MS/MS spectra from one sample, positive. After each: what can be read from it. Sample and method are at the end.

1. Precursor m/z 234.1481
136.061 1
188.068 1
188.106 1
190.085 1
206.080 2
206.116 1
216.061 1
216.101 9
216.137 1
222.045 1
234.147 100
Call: The ion is C14H20NO2+. A better scan would help confirm this. Observed at 2.5 min.

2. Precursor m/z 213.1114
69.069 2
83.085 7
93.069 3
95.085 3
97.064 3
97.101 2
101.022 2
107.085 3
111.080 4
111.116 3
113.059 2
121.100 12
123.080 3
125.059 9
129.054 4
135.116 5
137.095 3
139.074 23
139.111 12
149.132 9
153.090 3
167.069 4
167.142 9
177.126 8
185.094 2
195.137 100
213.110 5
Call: Ion formula probably C11H17O4+. Observed at 7.5 min.

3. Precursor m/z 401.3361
282.277 100 C18H36NO+
401.333 3 precursor
Call: Ion C22H45N2O4+, likely [M+H]+ of C22H44N2O4; structure open. Likely class: Carboxylic acids and derivatives. A better scan would help confirm this. (p = 0.84). Observed at 9.1 min.
Candidates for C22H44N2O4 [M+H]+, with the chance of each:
CCCCCCCCCCCCCCCC(=O)NCCN(CCO)CC(=O)O, p=0.33
CCCCCCCCCCCCCCCC(=O)NCCN(CC(=O)O)C(C)O, p=0.04
something else, p=0.63

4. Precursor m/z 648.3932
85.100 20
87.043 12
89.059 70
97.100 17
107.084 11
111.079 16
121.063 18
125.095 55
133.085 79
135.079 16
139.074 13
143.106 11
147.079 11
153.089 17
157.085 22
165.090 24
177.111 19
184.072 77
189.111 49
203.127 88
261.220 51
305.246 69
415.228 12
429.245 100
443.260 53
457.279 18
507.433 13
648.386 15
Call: Tentative formulas, best first: C32H58NO12+ (90% of fragment height). The first would be C32H54O12 as [M+NH4]+. Assuming C32H58NO12+: main product ions: 443.260 C23H39O8+, 429.245 C22H37O8+, 305.246 C20H33O2+, 261.220 C18H29O+, 203.127 C10H19O4+, 189.111 C9H17O4+, 177.111 C8H17O4+, 165.090 C10H13O2+, 157.085 C8H13O3+, 153.089 C9H13O2+, 147.079 C10H11O+, 143.106 C8H15O2+, 139.074 C8H11O2+, 135.079 C9H11O+, 133.085 C6H13O3+, 125.095 C8H13O+, 121.063 C8H9O+, 111.079 C7H11O+, 107.084 C8H11+, 97.100 C7H13+, 89.059 C4H9O2+, 87.043 C4H7O2+, 85.100 C6H13+. Observed at 10.1 min.

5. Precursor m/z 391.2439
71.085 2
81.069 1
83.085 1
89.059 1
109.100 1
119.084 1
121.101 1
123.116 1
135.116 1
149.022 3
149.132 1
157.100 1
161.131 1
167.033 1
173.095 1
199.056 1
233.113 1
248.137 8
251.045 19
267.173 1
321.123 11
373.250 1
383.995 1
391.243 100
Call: Ion formula probably C21H36NaO5+. The call may need more than this one scan. Observed at 10.3 min.

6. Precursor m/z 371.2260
66.043 2
72.000 2
72.057 2
87.044 4
89.059 100 C4H9O2+
107.070 6 C4H11O3+
109.927 2
110.118 4
110.969 4
130.086 7
133.085 99 C6H13O3+
143.168 2
166.107 2
176.102 2
177.112 15 C8H17O4+
246.244 2
335.824 2
354.682 2
363.341 2
365.828 2
Call: Ion formula probably C16H35O9+. Another ion of the same compound would help confirm this. (p = 0.89). Observed at 14.2 min.

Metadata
Source given for the study: environmental samples
Instrument: LTQ Orbitrap Elite
Material: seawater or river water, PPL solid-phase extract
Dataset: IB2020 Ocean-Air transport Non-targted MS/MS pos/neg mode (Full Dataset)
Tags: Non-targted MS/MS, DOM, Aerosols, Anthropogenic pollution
